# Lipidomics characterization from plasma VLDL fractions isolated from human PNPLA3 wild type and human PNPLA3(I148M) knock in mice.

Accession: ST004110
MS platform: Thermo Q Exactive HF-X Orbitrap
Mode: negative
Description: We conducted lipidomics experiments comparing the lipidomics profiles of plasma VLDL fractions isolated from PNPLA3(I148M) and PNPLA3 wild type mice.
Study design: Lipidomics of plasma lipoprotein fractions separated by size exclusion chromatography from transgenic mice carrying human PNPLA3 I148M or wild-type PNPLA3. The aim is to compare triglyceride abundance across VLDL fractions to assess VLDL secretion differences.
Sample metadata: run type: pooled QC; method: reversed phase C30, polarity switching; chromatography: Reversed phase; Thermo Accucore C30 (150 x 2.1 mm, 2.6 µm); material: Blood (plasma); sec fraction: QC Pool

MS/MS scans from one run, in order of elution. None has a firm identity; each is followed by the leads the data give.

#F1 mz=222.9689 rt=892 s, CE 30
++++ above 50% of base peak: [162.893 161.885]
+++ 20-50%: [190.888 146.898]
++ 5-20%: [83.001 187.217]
Likely inorganic or metal-containing ion.

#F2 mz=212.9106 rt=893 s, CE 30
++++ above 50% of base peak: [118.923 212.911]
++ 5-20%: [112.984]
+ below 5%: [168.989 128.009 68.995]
Likely inorganic or metal-containing ion.

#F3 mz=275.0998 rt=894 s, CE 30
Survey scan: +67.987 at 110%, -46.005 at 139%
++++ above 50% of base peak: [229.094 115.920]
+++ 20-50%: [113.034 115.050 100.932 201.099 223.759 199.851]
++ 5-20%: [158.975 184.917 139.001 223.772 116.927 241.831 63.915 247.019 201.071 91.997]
Best ion formula, uncertain: C9H15N4O6-.

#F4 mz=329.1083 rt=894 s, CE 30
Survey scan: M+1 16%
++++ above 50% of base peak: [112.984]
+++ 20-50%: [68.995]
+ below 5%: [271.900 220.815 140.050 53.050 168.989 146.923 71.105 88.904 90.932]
Best ion formula, uncertain: C10H16F3N4O5-. Another ion of the same compound would help confirm this.
Peak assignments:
  112.984: C2F3O2-

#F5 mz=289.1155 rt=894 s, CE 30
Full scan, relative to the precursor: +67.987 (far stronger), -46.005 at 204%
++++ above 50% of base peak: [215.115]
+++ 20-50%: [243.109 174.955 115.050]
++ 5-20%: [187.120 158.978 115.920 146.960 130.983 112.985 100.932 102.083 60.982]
Best ion formula, uncertain: C10H17N4O6-.
Peak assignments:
  243.109: C9H15N4O4- loss of CH2O2
  215.115: C8H15N4O3- loss of C2H2O3
  187.120: C7H15N4O2-
  115.050: C4H7N2O2-

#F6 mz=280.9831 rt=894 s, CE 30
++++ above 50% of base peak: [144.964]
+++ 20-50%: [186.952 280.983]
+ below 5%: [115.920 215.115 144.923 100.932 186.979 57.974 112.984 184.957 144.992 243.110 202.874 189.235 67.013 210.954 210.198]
Likely inorganic or metal-containing ion. The spectrum may be mixed.

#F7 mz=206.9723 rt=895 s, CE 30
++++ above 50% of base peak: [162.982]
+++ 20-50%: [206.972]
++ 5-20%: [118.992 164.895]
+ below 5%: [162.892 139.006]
Likely inorganic or metal-containing ion.

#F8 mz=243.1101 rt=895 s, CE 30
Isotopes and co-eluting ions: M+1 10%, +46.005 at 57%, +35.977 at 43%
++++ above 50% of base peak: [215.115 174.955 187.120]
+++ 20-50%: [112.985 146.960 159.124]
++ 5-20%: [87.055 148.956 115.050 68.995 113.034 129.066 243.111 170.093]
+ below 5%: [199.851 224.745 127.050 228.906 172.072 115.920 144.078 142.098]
Probably not a sample metabolite as such: magnesium adduct ion, MgC11H15N4O-.

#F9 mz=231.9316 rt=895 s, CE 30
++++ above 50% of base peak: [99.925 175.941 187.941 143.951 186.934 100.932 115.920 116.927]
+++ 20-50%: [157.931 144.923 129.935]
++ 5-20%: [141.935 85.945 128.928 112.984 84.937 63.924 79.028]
Likely inorganic or metal-containing ion.

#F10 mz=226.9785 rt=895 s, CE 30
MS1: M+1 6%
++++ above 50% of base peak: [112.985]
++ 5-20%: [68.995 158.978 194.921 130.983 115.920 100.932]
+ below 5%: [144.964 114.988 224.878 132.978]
Likely inorganic or metal-containing ion.

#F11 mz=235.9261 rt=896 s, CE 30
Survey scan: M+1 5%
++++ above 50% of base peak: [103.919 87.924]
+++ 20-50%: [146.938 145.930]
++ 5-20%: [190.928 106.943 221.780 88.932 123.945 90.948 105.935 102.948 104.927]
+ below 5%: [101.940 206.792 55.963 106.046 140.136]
Likely inorganic or metal-containing ion.

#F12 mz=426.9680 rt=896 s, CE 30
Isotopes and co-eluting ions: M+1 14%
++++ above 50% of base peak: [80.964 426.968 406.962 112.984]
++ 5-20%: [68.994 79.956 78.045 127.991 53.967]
Likely inorganic or metal-containing ion.

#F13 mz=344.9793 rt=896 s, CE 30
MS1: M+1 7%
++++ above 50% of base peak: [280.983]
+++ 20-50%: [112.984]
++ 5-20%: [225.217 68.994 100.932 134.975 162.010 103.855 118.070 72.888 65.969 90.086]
Tentative formulas, best first: C9H7N4O7P2- (score 0.11, explains 35%).

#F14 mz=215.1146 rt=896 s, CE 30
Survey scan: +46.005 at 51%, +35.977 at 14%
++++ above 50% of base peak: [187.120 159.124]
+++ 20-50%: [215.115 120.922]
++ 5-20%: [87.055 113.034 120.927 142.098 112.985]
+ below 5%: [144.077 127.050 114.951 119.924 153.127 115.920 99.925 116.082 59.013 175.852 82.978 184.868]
Best ion formula, uncertain: C8H15N4O3-.
Peak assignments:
  215.115: C8H15N4O3- (precursor)
  187.120: C7H15N4O2- loss of CO
  159.124: C6H15N4O- loss of C2O2
  144.077: C5H10N3O2- loss of C3H5NO
  142.098: C6H12N3O- loss of C2H3NO2

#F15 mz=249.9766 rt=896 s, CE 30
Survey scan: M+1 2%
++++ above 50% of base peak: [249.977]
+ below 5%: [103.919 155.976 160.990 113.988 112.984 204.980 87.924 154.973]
Likely inorganic or metal-containing ion.

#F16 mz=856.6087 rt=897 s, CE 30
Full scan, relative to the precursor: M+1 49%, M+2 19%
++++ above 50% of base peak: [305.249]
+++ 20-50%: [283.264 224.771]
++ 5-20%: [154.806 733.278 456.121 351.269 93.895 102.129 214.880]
Ion C47H87NO10P-, likely [M+HCOO]- of C46H86NO8P; structure open.
Peak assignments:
  351.269: C25H35O-
  305.249: C20H33O2-
  283.264: C18H35O2-
  102.129: C6H16N-

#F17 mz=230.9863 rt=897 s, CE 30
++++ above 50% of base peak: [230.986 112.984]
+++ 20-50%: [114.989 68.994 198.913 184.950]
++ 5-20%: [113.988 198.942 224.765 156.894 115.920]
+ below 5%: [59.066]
Likely inorganic or metal-containing ion.

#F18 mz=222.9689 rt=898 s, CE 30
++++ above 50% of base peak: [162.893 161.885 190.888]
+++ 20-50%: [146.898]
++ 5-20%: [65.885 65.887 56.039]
Likely inorganic or metal-containing ion.

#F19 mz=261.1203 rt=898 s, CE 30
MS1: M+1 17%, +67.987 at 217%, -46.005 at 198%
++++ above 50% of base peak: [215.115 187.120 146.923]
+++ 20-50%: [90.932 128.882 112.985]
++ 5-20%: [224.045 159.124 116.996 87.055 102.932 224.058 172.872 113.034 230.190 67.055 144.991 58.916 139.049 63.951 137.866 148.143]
Best ion formula, uncertain: C9H17N4O5-.
Peak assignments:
  215.115: C8H15N4O3- loss of CH2O2
  187.120: C7H15N4O2- loss of C2H2O3
  159.124: C6H15N4O-
  87.055: C3H7N2O-
  67.055: C5H7-

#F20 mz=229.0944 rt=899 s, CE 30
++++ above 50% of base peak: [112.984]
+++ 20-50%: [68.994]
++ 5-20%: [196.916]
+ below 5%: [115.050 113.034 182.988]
Best ion formula, uncertain: C8H13N4O4-. Another ion of the same compound would help confirm this. Much of the strong signal is not assigned to this ion. The spectrum may be mixed.

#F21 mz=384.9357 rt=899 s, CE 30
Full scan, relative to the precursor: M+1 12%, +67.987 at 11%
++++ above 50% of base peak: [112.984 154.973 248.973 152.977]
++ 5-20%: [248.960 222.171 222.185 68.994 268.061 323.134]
Likely inorganic or metal-containing ion.

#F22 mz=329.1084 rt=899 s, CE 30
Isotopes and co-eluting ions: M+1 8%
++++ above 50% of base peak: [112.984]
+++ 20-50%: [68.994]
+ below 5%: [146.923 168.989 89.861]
Best ion formula, uncertain: C10H16F3N4O5-. Another ion of the same compound would help confirm this.
Peak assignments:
  112.984: C2F3O2-
